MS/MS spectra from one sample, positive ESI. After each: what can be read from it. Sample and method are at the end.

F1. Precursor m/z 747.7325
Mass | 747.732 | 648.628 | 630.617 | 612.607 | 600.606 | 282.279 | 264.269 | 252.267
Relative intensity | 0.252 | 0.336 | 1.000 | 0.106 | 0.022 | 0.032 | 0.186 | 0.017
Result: Tentatively the lipid Cer 48:3;O2 (C48H91NO3, [M+NH4]+). Retention 505 s.
Peak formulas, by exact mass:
  264.269 C18H34N+
  630.617 C42H80NO2+
  648.628 C42H82NO3+ (C6H13N lost)
  747.732 C48H95N2O3+ (precursor)

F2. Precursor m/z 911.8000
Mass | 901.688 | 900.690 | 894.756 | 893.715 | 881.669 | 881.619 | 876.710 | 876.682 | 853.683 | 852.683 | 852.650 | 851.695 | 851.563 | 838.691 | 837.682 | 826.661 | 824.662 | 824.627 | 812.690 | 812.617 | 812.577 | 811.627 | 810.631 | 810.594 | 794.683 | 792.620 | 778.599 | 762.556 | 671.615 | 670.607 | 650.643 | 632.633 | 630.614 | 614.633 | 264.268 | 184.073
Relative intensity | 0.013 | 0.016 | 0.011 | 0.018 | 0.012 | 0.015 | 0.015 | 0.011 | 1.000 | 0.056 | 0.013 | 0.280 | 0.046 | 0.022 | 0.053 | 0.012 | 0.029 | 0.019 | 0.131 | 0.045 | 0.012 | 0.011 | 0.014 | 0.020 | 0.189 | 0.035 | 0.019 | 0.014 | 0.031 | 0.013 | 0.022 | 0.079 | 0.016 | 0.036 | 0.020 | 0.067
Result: Ion formula probably C54H107N2O8+. A better scan would help confirm this. Retention 503 s.

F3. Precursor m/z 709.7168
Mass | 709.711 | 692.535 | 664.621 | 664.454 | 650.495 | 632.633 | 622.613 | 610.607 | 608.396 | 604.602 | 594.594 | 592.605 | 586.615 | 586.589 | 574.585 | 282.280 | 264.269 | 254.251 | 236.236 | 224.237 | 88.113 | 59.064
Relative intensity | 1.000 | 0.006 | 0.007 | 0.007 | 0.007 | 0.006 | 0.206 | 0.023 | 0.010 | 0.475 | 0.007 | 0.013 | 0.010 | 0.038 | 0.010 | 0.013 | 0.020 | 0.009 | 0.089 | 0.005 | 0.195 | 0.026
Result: Small ions: 88.113 C5H14N+. Ranked ion formulas (unconfirmed): C45H93N2O3+ (score 0.25, explains 47%). Retention 507 s.

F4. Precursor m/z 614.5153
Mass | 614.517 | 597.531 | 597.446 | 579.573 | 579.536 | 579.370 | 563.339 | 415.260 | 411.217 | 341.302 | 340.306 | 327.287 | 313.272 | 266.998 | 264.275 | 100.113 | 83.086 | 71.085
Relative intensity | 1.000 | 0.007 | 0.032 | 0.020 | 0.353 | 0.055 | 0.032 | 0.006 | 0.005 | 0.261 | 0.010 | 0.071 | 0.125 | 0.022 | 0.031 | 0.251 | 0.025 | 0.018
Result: Small ions: 100.113 C6H14N+, 83.086 C6H11+, 71.085 C5H11+. Retention 494 s.

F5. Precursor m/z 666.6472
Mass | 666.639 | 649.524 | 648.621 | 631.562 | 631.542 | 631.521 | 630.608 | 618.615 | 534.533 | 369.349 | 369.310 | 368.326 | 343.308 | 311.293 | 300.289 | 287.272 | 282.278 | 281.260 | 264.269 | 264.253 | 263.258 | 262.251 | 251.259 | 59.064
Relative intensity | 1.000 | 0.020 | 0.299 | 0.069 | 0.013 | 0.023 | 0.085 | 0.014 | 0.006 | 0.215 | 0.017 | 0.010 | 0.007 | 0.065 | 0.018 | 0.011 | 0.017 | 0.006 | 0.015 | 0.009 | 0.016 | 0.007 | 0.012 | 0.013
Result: Reads as inorganic or metal-containing ion. A better scan would help confirm this. Retention 494 s.

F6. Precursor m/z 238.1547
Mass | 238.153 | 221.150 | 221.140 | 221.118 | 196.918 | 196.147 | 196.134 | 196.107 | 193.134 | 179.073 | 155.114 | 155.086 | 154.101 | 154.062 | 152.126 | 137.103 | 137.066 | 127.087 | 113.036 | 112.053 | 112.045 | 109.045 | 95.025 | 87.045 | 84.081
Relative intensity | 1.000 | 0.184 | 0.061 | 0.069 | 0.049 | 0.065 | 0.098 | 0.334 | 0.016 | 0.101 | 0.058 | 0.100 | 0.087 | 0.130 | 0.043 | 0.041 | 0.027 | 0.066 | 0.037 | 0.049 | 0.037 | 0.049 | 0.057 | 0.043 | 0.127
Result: Ion formula probably C12H20N3O2+. This ion alone may not settle the call. Retention 491 s.

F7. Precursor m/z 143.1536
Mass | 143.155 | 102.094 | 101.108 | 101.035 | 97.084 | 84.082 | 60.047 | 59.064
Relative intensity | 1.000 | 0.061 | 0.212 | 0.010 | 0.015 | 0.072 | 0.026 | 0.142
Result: Likely formula C8H18N2 ([M+H]+, ion C8H19N2+). Likely class: Organonitrogen compounds. Retention 496 s.
Candidates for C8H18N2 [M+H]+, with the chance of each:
  6% N,N'-di(propan-2-yl)ethene-1,2-diamine, CC(C)NC=CNC(C)C
  6% N,N'-di(propan-2-yl)ethanimidamide, CC(=NC(C)C)NC(C)C
  88% not listed
Peak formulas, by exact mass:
  84.082 C5H10N+ (C3H9N lost)
  101.108 C5H13N2+ (C3H6 lost)
  143.155 C8H19N2+ (precursor)

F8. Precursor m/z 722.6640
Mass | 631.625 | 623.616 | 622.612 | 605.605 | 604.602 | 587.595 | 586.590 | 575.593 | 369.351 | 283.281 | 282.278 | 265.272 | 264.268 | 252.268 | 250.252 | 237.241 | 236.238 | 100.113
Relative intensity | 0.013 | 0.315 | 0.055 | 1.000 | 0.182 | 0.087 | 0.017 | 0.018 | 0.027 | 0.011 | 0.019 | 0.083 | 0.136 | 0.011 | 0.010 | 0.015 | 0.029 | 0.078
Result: Ion formula probably C45H88NO5+. Retention 505 s.
Peak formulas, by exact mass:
  264.268 C18H34N+
  604.602 C40H78NO2+
  605.605 C44H77+
  622.612 C40H80NO3+
  623.616 C44H79O+ (CH9NO4 lost)

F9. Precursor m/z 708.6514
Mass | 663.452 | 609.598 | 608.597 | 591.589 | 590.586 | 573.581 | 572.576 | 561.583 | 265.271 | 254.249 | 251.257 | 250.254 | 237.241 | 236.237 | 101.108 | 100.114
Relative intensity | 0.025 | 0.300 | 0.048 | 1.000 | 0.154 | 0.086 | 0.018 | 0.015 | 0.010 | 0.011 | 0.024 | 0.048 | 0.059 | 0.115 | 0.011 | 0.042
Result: Ranked ion formulas (unconfirmed): C44H86NO5+ (score 0.51, explains 78%). Top candidate: [M+NH4]+ of C44H82O5. Under C44H86NO5+: fragment formulas: 609.598 C43H77O+, 608.597 C39H78NO3+, 591.589 C43H75+, 590.586 C39H76NO2+, 250.254 C17H32N+, 236.237 C16H30N+. Retention 492 s.

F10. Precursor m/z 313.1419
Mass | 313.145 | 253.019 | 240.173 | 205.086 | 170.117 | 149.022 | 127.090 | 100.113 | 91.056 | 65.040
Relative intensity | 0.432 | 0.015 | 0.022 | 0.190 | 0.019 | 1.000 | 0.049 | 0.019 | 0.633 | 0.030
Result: Likely Benzyl butyl phthalate, CCCCOC(=O)c1ccccc1C(=O)OCc1ccccc1 or a close isomer (C19H20O4, [M+H]+). Likely class: Benzene and substituted derivatives. A better scan would help confirm this. Retention 491 s.
Candidates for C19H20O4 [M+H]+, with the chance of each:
  78% Benzyl butyl phthalate, CCCCOC(=O)c1ccccc1C(=O)OCc1ccccc1
  22% not listed
Peak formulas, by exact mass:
  149.022 C8H5O3+
  205.086 C12H13O3+
  313.145 C19H21O4+ (precursor)

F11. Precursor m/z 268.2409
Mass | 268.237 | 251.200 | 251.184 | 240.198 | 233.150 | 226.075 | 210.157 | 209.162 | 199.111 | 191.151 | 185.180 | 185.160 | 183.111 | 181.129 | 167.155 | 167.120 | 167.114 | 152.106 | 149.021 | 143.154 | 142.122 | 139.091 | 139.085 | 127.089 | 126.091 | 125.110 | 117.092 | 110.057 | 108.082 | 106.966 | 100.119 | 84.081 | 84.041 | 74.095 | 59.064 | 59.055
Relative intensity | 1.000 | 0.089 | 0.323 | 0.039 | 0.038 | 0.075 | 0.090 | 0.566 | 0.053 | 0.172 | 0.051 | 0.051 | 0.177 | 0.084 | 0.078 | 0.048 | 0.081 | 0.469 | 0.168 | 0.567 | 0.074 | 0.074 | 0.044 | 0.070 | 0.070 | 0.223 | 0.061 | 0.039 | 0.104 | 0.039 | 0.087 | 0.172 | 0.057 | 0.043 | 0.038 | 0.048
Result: Small ions: 167.155 C10H19N2+, 108.082 C7H10N+. Retention 493 s.

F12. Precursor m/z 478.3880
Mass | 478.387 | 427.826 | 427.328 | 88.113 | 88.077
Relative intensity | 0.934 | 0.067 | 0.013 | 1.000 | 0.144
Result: Ion formula probably C29H52NO4+. Retention 511 s.
Peak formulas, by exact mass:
  88.113 C5H14N+
  478.387 C29H52NO4+ (precursor)

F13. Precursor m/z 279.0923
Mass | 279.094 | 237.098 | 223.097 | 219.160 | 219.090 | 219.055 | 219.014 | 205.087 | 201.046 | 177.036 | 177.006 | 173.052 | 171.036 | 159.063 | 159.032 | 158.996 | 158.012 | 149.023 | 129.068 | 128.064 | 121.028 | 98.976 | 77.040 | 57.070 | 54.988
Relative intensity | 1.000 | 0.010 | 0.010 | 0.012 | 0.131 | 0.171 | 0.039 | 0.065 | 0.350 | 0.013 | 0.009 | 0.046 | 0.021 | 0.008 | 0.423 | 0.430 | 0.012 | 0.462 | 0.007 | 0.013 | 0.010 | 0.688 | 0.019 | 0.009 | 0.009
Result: The ion is C18H16OP+. Some main peaks are unassigned, so the spectrum may be mixed. Retention 493 s.

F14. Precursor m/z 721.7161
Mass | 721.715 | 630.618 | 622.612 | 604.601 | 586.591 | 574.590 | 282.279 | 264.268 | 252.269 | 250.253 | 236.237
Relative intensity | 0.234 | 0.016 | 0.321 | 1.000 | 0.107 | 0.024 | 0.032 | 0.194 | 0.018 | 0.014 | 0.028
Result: Ranked ion formulas (unconfirmed): C46H93N2O3+ (score 0.31, explains 86%). Retention 504 s.

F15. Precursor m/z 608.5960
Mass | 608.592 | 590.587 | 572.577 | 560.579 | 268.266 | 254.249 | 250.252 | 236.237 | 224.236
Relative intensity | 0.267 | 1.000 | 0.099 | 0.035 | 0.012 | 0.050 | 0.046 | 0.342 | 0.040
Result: Tentatively the lipid Cer 39:1;O2 (C39H77NO3, [M+H]+). Retention 494 s.
Peak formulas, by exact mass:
  236.237 C16H30N+
  250.252 C17H32N+
  254.249 C16H32NO+
  572.577 C39H74NO+ (2 H2O lost)
  590.587 C39H76NO2+ (H2O lost)
  608.592 C39H78NO3+ (precursor)

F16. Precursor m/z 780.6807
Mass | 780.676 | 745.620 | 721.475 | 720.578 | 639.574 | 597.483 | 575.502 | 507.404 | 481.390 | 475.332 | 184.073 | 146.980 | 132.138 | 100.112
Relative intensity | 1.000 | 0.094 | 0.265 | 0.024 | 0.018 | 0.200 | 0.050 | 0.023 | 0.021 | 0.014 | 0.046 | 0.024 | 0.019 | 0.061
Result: Small ions: 132.138 C7H18NO+, 100.112 C6H14N+. Retention 509 s.

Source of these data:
Sample origin: Homo sapiens
Sample: clinical group: scleroderma, low risk of PAH; material: plasma; treatment: rest; method: reversed-phase LC-MS, positive mode, QTOF
Title: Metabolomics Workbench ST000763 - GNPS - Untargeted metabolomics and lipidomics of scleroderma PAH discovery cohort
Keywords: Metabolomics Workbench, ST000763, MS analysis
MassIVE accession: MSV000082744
